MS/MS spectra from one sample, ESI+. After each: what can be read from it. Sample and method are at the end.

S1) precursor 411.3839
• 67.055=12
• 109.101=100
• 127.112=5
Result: Tentative composition C26H51O3+. Likely class: Fatty Acyls. Retention time: 9.1 min.
Candidates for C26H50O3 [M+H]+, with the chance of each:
  4-(oxolan-2-yl)butan-2-yl octadecanoate, CCCCCCCCCCCCCCCCCC(=O)OC(C)CCC1CCCO1, p=23%
  6-(oxiran-2-yl)hexyl octadecanoate, CCCCCCCCCCCCCCCCCC(=O)OCCCCCCC1CO1, p=9%
  not listed, p=68%
Peak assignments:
  67.055 = C5H7+
  109.101 = C8H13+
  127.112 = C8H15O+

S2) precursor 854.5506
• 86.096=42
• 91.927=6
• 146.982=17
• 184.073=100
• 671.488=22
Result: Tentative composition C44H82NNaO11P+. Likely class: Glycerophospholipids. Another ion of the same compound would help confirm this. Retention time: 9.1 min.
Peak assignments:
  86.096 = C5H12N+
  146.982 = C2H5NaO4P+

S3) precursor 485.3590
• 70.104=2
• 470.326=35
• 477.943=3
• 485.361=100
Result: Composition C29H50NaO4+; not identified further. Another ion of the same compound would help confirm this. Retention time: 9.2 min.

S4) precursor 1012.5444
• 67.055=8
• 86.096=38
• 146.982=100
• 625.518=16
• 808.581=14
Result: Low-mass fragments fit 86.096 C5H12N+, 67.055 C5H7+. Retention time: 9.1 min.
